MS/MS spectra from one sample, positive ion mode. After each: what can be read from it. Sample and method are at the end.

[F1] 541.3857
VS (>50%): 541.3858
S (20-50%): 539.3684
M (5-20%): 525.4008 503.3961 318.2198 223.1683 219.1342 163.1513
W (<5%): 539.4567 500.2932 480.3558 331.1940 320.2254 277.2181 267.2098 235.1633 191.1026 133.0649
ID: Ion formula probably C34H53O5+. A better scan would help confirm this. Retention 10.8 min.

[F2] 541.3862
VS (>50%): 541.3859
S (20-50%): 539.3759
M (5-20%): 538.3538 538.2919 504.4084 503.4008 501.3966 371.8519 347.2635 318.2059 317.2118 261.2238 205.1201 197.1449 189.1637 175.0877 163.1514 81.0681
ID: Ion formula probably C34H53O5+. A better scan would help confirm this. Retention 10.8 min.

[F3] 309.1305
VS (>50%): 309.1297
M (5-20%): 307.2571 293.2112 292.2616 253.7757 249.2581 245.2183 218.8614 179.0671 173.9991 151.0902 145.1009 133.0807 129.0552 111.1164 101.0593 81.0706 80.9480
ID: Ion formula probably C11H21N2O8+. The call may need more than this one scan. Retention 10.9 min.

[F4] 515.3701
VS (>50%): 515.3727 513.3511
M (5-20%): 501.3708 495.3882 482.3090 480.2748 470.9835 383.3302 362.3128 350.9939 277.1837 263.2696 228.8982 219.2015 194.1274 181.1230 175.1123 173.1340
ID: Ion formula probably C30H52NaO5+. A better scan would help confirm this. Retention 10.9 min.

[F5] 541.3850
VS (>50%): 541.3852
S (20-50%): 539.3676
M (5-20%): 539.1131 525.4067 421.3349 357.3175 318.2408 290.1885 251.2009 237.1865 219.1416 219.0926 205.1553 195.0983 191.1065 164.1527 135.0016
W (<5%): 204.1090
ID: Ion formula probably C34H53O5+. A better scan would help confirm this. Retention 10.9 min.

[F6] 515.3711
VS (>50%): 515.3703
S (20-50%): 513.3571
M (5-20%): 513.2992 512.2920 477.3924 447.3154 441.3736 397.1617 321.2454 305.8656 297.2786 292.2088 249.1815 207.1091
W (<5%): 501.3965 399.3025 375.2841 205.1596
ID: Ion formula probably C30H52NaO5+. A better scan would help confirm this. Retention 10.9 min.

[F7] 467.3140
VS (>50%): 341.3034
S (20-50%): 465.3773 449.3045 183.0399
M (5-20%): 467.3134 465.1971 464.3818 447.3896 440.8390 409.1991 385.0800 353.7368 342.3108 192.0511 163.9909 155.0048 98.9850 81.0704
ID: Ion C23H48O7P+, likely [M+H]+ of C23H47O7P; structure open. A better scan would help confirm this. Estimated probability 0.78. Retention 10.9 min.
Candidates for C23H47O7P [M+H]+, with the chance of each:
  CCCCCCCCCCCCCCCCCC(=O)OCC(O)COP(=O)(O)OCC (in silico): 0.11
  CCCCCCCCCCCCCCCCCC(=O)OCC(O)COP(=O)(OC)OC (in silico): 0.04
  none of these: 0.85
Peak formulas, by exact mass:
  m/z 81.0704 C6H9+
  m/z 98.9850 H4O4P+
  m/z 183.0399 C5H12O5P+
  m/z 341.3034 C21H41O3+
  m/z 449.3045 C23H46O6P+ (loss of H2O)
  m/z 467.3134 C23H48O7P+ precursor

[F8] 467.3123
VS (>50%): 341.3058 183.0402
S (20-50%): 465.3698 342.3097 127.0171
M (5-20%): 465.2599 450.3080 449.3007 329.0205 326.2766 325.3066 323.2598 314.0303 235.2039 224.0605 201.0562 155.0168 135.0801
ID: Ion C23H48O7P+, likely [M+H]+ of C23H47O7P; structure open. A better scan would help confirm this. Estimated probability 0.83. Retention 10.9 min.
Candidates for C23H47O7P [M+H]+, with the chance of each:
  CCCCCCCCCCCCCCCCCC(=O)OCC(O)COP(=O)(O)OCC (in silico): 0.12
  CCCCCCCCCCCCCCCCCC(=O)OCC(O)COP(=O)(OC)OC (in silico): 0.05
  none of these: 0.83
Peak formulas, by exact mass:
  m/z 135.0801 C9H11O+
  m/z 183.0402 C5H12O5P+
  m/z 235.2039 C16H27O+
  m/z 323.2598 C20H35O3+
  m/z 325.3066 C21H41O2+
  m/z 341.3058 C21H41O3+
  m/z 449.3007 C23H46O6P+ (loss of H2O)

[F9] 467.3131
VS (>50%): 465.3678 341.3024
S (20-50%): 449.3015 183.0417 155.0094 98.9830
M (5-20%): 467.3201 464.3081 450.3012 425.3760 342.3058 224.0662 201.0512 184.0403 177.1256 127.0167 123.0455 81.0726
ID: Ion C23H48O7P+, likely [M+H]+ of C23H47O7P; structure open. A better scan would help confirm this. Estimated probability 0.78. Retention 11.0 min.
Candidates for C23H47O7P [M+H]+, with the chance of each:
  CCCCCCCCCCCCCCCCCC(=O)OCC(O)COP(=O)(O)OCC (in silico): 0.11
  CCCCCCCCCCCCCCCCCC(=O)OCC(O)COP(=O)(OC)OC (in silico): 0.04
  none of these: 0.85
Peak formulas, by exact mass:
  m/z 98.9830 H4O4P+
  m/z 155.0094 C3H8O5P+
  m/z 177.1256 C12H17O+
  m/z 183.0417 C5H12O5P+
  m/z 201.0512 C5H14O6P+
  m/z 341.3024 C21H41O3+
  m/z 449.3015 C23H46O6P+ (loss of H2O)

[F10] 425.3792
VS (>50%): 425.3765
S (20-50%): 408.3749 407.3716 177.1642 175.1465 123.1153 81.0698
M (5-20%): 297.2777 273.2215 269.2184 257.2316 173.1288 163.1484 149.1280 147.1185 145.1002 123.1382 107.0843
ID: Ion formula probably C30H49O+. Retention 11.0 min.

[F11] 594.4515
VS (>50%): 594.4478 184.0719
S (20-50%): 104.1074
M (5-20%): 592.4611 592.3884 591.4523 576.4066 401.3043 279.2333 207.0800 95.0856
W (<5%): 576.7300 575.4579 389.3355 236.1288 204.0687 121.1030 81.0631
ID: Tentatively the lipid PC O-23:0 (C31H64NO7P, [M+H]+). Estimated probability 0.58. Retention 11.0 min.
Peak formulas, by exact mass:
  m/z 95.0856 C7H11+
  m/z 104.1074 C5H14NO+
  m/z 184.0719 C5H15NO4P+
  m/z 236.1288 C13H18NO3+
  m/z 279.2333 C18H31O2+
  m/z 594.4478 C31H65NO7P+ precursor

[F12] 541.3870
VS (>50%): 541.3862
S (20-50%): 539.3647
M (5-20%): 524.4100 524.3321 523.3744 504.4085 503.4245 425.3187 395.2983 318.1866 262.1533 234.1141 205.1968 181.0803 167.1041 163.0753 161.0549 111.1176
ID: Ion formula probably C34H53O5+. A better scan would help confirm this. Retention 11.0 min.

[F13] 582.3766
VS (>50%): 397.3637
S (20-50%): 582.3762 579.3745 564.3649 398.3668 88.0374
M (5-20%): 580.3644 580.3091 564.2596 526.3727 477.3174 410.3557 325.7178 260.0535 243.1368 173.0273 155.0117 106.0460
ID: Tentatively the lipid LPS 22:0 (C28H56NO9P, [M+H]+). Estimated probability 0.60. Retention 11.0 min.
Peak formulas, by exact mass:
  m/z 397.3637 C25H49O3+
  m/z 477.3174 C28H45O6+
  m/z 564.3649 C28H55NO8P+ (loss of H2O)
  m/z 582.3762 C28H57NO9P+ precursor

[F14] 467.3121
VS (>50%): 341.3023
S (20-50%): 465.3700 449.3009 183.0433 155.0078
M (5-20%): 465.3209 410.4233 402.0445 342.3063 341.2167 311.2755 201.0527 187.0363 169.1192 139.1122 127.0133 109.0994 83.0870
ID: Ion C23H48O7P+, likely [M+H]+ of C23H47O7P; structure open. A better scan would help confirm this. Estimated probability 0.78. Retention 11.0 min.
Candidates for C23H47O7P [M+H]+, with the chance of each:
  CCCCCCCCCCCCCCCCCC(=O)OCC(O)COP(=O)(O)OCC (in silico): 0.11
  CCCCCCCCCCCCCCCCCC(=O)OCC(O)COP(=O)(OC)OC (in silico): 0.04
  none of these: 0.85
Peak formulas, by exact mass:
  m/z 109.0994 C8H13+
  m/z 139.1122 C9H15O+
  m/z 187.0363 C4H12O6P+
  m/z 341.3023 C21H41O3+
  m/z 449.3009 C23H46O6P+ (loss of H2O)

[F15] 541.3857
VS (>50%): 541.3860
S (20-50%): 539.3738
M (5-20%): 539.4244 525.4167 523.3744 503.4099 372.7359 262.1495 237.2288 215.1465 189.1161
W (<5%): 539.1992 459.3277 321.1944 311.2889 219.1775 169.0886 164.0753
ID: Ion formula probably C34H53O5+. A better scan would help confirm this. Retention 11.0 min.

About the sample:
Source: Mus musculus
MS platform: maXis
Study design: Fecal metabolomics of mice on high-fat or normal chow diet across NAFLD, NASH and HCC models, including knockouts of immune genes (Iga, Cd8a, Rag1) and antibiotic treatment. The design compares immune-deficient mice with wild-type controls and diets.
This injection: antibiotics: none; time: 6 months; material: feces; genotype: wild type; treatment: high-fat diet; extract: ethanol-water (9:1); health: NASH, obesity; method: reverse phase C18, ESI positive, maXis Impact HD; strain: C57Bl/6
Title: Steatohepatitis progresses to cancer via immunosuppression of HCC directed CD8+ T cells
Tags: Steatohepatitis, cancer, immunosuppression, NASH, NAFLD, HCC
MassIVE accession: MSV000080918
